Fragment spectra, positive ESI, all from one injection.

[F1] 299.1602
low abundance, up to 10%: 115.0392 [C5H7O3+], 164.9302
less abundant, 10 to 30%: 55.0547 [C4H7+], 97.0285 [C5H5O2+], 109.0761 [C6H9N2+], 163.0866 [C9H11N2O+], 199.1082 [C9H15N2O3+], 209.1286 [C11H17N2O2+ (loss of C3H6O3)]
abundant, over 30%: 101.0598 [C5H9O2+], 299.1600 [C14H23N2O5+ (precursor)]
Ion formula probably C14H23N2O5+. Another ion of the same compound would help confirm this. Estimated probability 0.60. tR 0.3 min.

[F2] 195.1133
less abundant, 10 to 30%: 80.9480, 83.0493 [C5H7O+], 84.0809 [C5H10N+], 87.0441 [C4H7O2+], 179.0818 [C9H11N2O2+ (loss of CH4)]
abundant, over 30%: 55.0547 [C4H7+], 95.0604 [C5H7N2+], 96.0444 [C5H6NO+ (loss of C5H9NO)], 101.0598 [C5H9O2+ (loss of C5H6N2)], 195.1134 [C10H15N2O2+ (precursor)]
Ion formula probably C10H15N2O2+. Estimated probability 0.58. tR 0.3 min.

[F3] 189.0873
low abundance, up to 10%: 101.0598 [C5H9O2+ (loss of C2H4N2O2)], 143.1182, 144.1022
less abundant, 10 to 30%: 72.0811 [C4H10N+], 84.0445 [C4H6NO+], 102.0550 [C4H8NO2+ (loss of C3H5NO2)], 115.0504 [C4H7N2O2+ (loss of C3H6O2)], 118.0864 [C5H12NO2+ (loss of C2HNO2)], 148.0607 [C5H10NO4+ (loss of C2H3N)]
abundant, over 30%: 130.0502 [C5H8NO3+ (loss of C2H5NO)]
Ion formula probably C7H13N2O4+. Another ion of the same compound would help confirm this. Estimated probability 0.80. tR 0.3 min.

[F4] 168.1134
less abundant, 10 to 30%: 96.0444 [C5H6NO+ (loss of C3H8N2)], 112.0871 [C5H10N3+ (loss of C3H4O)], 122.0602 [C7H8NO+ (loss of CH6N2)], 144.9977, 152.0709, 168.1131 [C8H14N3O+ (precursor)]
abundant, over 30%: 95.0604 [C5H7N2+ (loss of C3H7NO)], 126.0553, 150.0552, 152.0819 [C7H10N3O+ (loss of CH4)]
Ion C8H14N3O+, likely [M+H]+ of C8H13N3O; structure open. Estimated probability 0.81. tR 0.3 min.

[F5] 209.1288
low abundance, up to 10%: 59.0496 [C3H7O+], 110.0795, 114.0664
less abundant, 10 to 30%: 83.0493 [C5H7O+], 110.0603 [C6H8NO+ (loss of C5H9NO)], 136.0761 [C8H10NO+ (loss of C3H7NO)]
abundant, over 30%: 55.0548 [C4H7+], 101.0599 [C5H9O2+], 109.0762 [C6H9N2+], 209.1288 [C11H17N2O2+ (precursor)]
Ion formula probably C11H17N2O2+. Estimated probability 0.84. tR 0.3 min.

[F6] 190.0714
less abundant, 10 to 30%: 72.0810 [C4H10N+], 84.0445 [C4H6NO+], 86.0965, 101.0598 [C5H9O2+ (loss of C2H3NO3)], 102.0550 [C4H8NO2+ (loss of C3H4O3)], 148.0607 [C5H10NO4+ (loss of C2H2O)], 154.1227, 172.1333
abundant, over 30%: 130.0502 [C5H8NO3+ (loss of C2H4O2)], 144.1022
[M+H]+ of C7H11NO5, probably N-acetyl-dl-glutamic acid, CC(=O)NC(CCC(=O)O)C(=O)O. Likely class: Carboxylic acids and derivatives. Estimated probability 0.84. tR 0.4 min.
Chance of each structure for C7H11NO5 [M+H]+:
N-acetyl-dl-glutamic acid, CC(=O)NC(CCC(=O)O)C(=O)O: 0.84
other: 0.16

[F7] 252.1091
low abundance, up to 10%: 55.0547 [C4H7+], 70.0654 [C4H8N+], 117.0549 [C5H9O3+], 136.0762 [C8H10NO+]
less abundant, 10 to 30%: 84.0809 [C5H10N+], 101.0598 [C5H9O2+], 152.0707 [C8H10NO2+], 153.1024 [C8H13N2O+ (loss of C2HN3O2)]
abundant, over 30%: 136.0622 [C5H6N5+], 137.0462 [C5H5N4O+]
[M+H]+ of C10H13N5O3; best candidate, uncertain: Deoxyadenosine, Nc1ncnc2c1ncn2C1CC(O)C(CO)O1. Likely class: Purine nucleosides. Estimated probability 0.53. tR 0.4 min.
Chance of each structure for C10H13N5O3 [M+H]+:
Deoxyadenosine, Nc1ncnc2c1ncn2C1CC(O)C(CO)O1: 0.53
cordycepin, Nc1ncnc2c1ncn2C1OC(CO)CC1O: 0.03
other: 0.44

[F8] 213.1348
low abundance, up to 10%: 168.1132 [C8H14N3O+ (loss of CH3NO)], 196.1085 [C9H14N3O2+ (loss of NH3)]
less abundant, 10 to 30%: 70.0654 [C4H8N+], 72.0811 [C4H10N+], 153.0660 [C7H9N2O2+ (loss of C2H8N2)], 195.0770, 195.1245 [C9H15N4O+ (loss of H2O)]
abundant, over 30%: 116.0708 [C5H10NO2+ (loss of C4H7N3)], 125.0712 [C6H9N2O+ (loss of C3H8N2O)], 213.1348 [C9H17N4O2+ (precursor)]
Ion C9H17N4O2+, likely [M+H]+ of C9H16N4O2; structure open. Estimated probability 0.83. tR 0.4 min.

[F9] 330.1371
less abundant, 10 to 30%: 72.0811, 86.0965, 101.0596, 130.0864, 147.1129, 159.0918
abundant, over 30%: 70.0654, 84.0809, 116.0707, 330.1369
Fragments with one fitting formula: 159.0918 C10H11N2+, 147.1129 C6H15N2O2+, 130.0864 C6H12NO2+, 116.0707 C5H10NO2+, 101.0596 C5H9O2+, 86.0965 C5H12N+, 84.0809 C5H10N+, 72.0811 C4H10N+, 70.0654 C4H8N+. No formula scored well. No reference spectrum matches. tR 0.4 min.

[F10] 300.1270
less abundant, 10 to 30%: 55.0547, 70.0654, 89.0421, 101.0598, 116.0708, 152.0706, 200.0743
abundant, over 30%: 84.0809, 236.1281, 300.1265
Fragments with one fitting formula: 152.0706 C8H10NO2+, 116.0708 C5H10NO2+, 101.0598 C5H9O2+, 84.0809 C5H10N+, 70.0654 C4H8N+, 55.0547 C4H7+. Candidate ion formulas, none certain: C14H22NO4S+ 0.42. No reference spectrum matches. tR 0.5 min.

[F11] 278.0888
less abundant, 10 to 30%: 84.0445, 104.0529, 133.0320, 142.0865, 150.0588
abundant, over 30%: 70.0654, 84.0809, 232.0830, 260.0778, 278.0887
Mass differences fit H2O to 260.0778, CH2O2 to 232.0830. Candidate ion formulas, none certain: C11H20NO3S2+ 0.57. Top candidate: [M+H]+ of C11H19NO3S2. Assuming C11H20NO3S2+: main product ions: 260.0778 C11H18NO2S2+, 232.0830 C10H18NOS2+, 150.0588 C5H12NO2S+, 142.0865 C7H12NO2+, 133.0320 C5H9O2S+, 104.0529 C4H10NS+, 84.0809 C5H10N+, 84.0445 C4H6NO+, 70.0654 C4H8N+. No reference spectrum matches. tR 0.5 min.

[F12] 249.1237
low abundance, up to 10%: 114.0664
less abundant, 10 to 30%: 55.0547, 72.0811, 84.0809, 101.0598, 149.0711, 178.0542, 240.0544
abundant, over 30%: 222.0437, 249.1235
Fragments with one fitting formula: 114.0664 C4H8N3O+, 101.0598 C5H9O2+, 84.0809 C5H10N+, 72.0811 C4H10N+, 55.0547 C4H7+. No formula scored well. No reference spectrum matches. tR 0.5 min.

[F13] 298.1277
less abundant, 10 to 30%: 116.0708 [C5H10NO2+], 130.0865 [C6H12NO2+]
abundant, over 30%: 70.0654 [C4H8N+], 84.0809 [C5H10N+], 120.0811 [C8H10N+], 145.0862 [C7H13O3+], 155.0106, 234.1126 [C13H16NO3+ (loss of CH2O2 + H2O)], 262.1072 [C14H16NO4+ (loss of 2 H2O)], 280.1175 [C14H18NO5+ (loss of H2O)]
Ion C14H20NO6+, likely [M+H]+ of C14H19NO6; structure open. A better scan would help confirm this. Estimated probability 0.84. tR 0.6 min.
Chance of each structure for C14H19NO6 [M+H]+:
O=C(O)C(Cc1ccccc1)NCC(=O)C(O)C(O)CO: 0.08
O=C(O)C(Cc1ccccc1)NCC1(O)OCC(O)C1O: 0.05
other: 0.87

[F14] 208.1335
low abundance, up to 10%: 83.0492 [C5H7O+], 84.0809 [C5H10N+], 91.8894, 148.1121 [C10H14N+ (loss of C2H4O2)], 184.9698
less abundant, 10 to 30%: 55.0547 [C4H7+], 110.0602 [C6H8NO+ (loss of C6H10O)]
abundant, over 30%: 101.0598 [C5H9O2+], 108.0808 [C7H10N+], 208.1335 [C12H18NO2+ (precursor)]
Ion formula probably C12H18NO2+. Estimated probability 0.89. tR 0.6 min.

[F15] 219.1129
less abundant, 10 to 30%: 60.0449 [C2H6NO+], 90.0550 [C3H8NO2+], 90.9766, 97.0648 [C6H9O+], 101.0599 [C5H9O2+], 114.0664, 127.0392, 172.9527
abundant, over 30%: 119.0606 [C7H7N2+], 219.1129 [C12H15N2O2+ (precursor)]
Ion C12H15N2O2+, likely [M+H]+ of C12H14N2O2; structure open. Estimated probability 0.80. tR 0.7 min.

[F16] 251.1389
low abundance, up to 10%: 70.0654 [C4H8N+], 72.0810 [C4H10N+], 84.0259, 84.0809 [C5H10N+], 116.0707 [C5H10NO2+], 122.0967 [C8H12N+], 224.1820, 233.1282 [C13H17N2O2+ (loss of H2O)]
less abundant, 10 to 30%: 235.1439
abundant, over 30%: 251.1389 [C13H19N2O3+ (precursor)]
Ion formula probably C13H19N2O3+. Estimated probability 0.81. tR 0.7 min.

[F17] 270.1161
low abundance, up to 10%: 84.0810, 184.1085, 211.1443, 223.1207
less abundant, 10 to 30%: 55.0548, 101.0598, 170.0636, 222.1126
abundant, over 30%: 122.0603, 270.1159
Mass differences fit CH4S to 222.1126. Candidate ion formulas, none certain: C13H20NO3S+ 0.66. Top candidate: [M+H]+ of C13H19NO3S. Assuming C13H20NO3S+: fragment formulas: 222.1126 C12H16NO3+, 170.0636 C8H12NOS+, 122.0603 C7H8NO+, 101.0598 C5H9O2+, 84.0810 C5H10N+, 55.0548 C4H7+. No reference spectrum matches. tR 0.7 min.

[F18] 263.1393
low abundance, up to 10%: 70.0655 [C4H8N+], 80.9481, 84.0810 [C5H10N+], 145.0763 [C9H9N2+], 204.0900 [C11H12N2O2+•]
less abundant, 10 to 30%: 55.0548 [C4H7+], 101.0598 [C5H9O2+], 163.0866 [C9H11N2O+]
abundant, over 30%: 182.1293, 263.1390 [C14H19N2O3+ (precursor)]
Ion formula probably C14H19N2O3+. Another ion of the same compound would help confirm this. Estimated probability 0.51. tR 0.7 min.

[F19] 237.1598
less abundant, 10 to 30%: 83.0492 [C5H7O+], 84.0809 [C5H10N+], 158.0965 [C11H12N+ (loss of C2H9NO2)], 213.9230
abundant, over 30%: 55.0547 [C4H7+], 101.0598 [C5H9O2+], 137.1077 [C8H13N2+], 148.1123 [C10H14N+ (loss of C3H7NO2)], 175.1233 [C11H15N2+ (loss of C2H6O2)], 237.1597 [C13H21N2O2+ (precursor)]
Ion formula probably C13H21N2O2+. Estimated probability 0.75. tR 0.8 min.

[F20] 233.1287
low abundance, up to 10%: 72.0812 [C4H10N+], 83.0492 [C5H7O+], 86.0965 [C5H12N+], 90.9765, 134.0798
less abundant, 10 to 30%: 55.0548 [C4H7+], 101.0598 [C5H9O2+], 193.9307
abundant, over 30%: 133.0763 [C8H9N2+], 233.1286 [C13H17N2O2+ (precursor)]
Ion C13H17N2O2+, likely [M+H]+ of C13H16N2O2; structure open. Estimated probability 0.70. tR 0.9 min.

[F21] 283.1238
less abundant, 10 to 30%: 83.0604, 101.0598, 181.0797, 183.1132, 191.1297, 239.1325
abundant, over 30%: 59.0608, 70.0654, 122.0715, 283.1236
Fragments with one fitting formula: 122.0715 C6H8N3+, 83.0604 C4H7N2+, 70.0654 C4H8N+, 59.0608 C2H7N2+. No formula scored well. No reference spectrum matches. tR 1.0 min.

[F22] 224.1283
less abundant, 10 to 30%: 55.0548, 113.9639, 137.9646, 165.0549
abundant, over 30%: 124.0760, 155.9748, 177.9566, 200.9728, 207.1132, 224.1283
Ion formula probably C12H18NO3+. The call may need more than this one scan. Some main peaks are unassigned, so the spectrum may be mixed. tR 1.1 min.

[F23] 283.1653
low abundance, up to 10%: 55.0547 [C4H7+], 70.0654 [C4H8N+], 80.9479, 89.0598, 101.0599 [C5H9O2+], 122.0714, 181.0798
less abundant, 10 to 30%: 83.0605 [C4H7N2+], 183.1132 [C9H15N2O2+]
abundant, over 30%: 283.1653 [C14H23N2O4+ (precursor)]
Ion formula probably C14H23N2O4+. Estimated probability 0.62. tR 1.1 min.
Chance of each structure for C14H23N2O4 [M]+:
Cc1n(CCCCC(=O)O)cc[n+]1CCCCC(=O)O (in silico): 0.16
other: 0.84

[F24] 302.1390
low abundance, up to 10%: 55.0547 [C4H7+], 84.0808 [C5H10N+], 85.0286 [C4H5O2+], 203.0898, 266.0661
less abundant, 10 to 30%: 86.0964 [C5H12N+], 101.0598 [C5H9O2+], 105.0700 [C8H9+]
abundant, over 30%: 202.0869 [C12H12NO2+], 302.1388 [C17H20NO4+ (precursor)]
Ion formula probably C17H20NO4+. Estimated probability 0.55. tR 1.2 min.
Chance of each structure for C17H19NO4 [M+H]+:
augustine, COC1CC2N3CCC2(c2cc4c(cc2C3)OCO4)C2OC12: 0.10
other: 0.90

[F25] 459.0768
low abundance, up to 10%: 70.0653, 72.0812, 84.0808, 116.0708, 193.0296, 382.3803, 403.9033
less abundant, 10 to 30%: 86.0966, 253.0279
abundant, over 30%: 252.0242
Fragments with one fitting formula: 86.0966 C5H12N+, 84.0808 C5H10N+. No formula scored well. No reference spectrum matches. tR 2.0 min.

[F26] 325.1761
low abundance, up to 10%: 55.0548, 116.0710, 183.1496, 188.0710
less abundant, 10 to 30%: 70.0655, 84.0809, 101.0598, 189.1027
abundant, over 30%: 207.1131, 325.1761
Fragments with one fitting formula: 116.0710 C5H10NO2+, 101.0598 C5H9O2+, 84.0809 C5H10N+, 70.0655 C4H8N+, 55.0548 C4H7+. Candidate ion formulas, none certain: C16H25N2O5+ 0.28. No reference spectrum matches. tR 2.0 min.

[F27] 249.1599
low abundance, up to 10%: 53.0158, 66.0536, 76.0244, 84.0809 [C5H10N+], 86.0964 [C5H12N+], 151.1229 [C9H15N2+ (loss of C5H6O2)], 186.0550, 226.9229
less abundant, 10 to 30%: 149.0711 [C8H9N2O+]
abundant, over 30%: 249.1598 [C14H21N2O2+ (precursor)]
Ion formula probably C14H21N2O2+. Estimated probability 0.71. tR 2.1 min.

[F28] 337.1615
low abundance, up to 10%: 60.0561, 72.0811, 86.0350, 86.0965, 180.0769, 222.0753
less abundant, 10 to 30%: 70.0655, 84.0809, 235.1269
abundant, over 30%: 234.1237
Fragments with one fitting formula: 86.0965 C5H12N+, 84.0809 C5H10N+, 72.0811 C4H10N+, 70.0655 C4H8N+. No formula scored well. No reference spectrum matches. tR 2.1 min.

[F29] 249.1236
low abundance, up to 10%: 52.9392, 58.9606, 85.8932, 86.0967 [C5H12N+], 99.0440 [C5H7O2+], 105.0702 [C8H9+], 149.0710 [C8H9N2O+], 151.1225 [C9H15N2+ (loss of C4H2O3)], 156.8857
abundant, over 30%: 249.1235 [C13H17N2O3+ (precursor)]
Ion formula probably C13H17N2O3+. Another ion of the same compound would help confirm this. Estimated probability 0.51. tR 2.1 min.

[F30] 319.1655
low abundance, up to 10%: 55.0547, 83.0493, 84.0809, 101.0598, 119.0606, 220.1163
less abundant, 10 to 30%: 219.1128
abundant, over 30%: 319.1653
Candidate ion formulas, none certain: C17H23N2O4+ 0.81. Top candidate: [M+H]+ of C17H22N2O4. Assuming C17H23N2O4+: main product ions: 219.1128 C12H15N2O2+, 119.0606 C7H7N2+, 101.0598 C5H9O2+, 83.0493 C5H7O+, 55.0547 C4H7+. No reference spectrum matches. tR 2.2 min.

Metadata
Species: Mus musculus
MS platform: Q Exactive
Sample metadata: material: feces
Data set: Mono-Colonized GF Reporter Mice
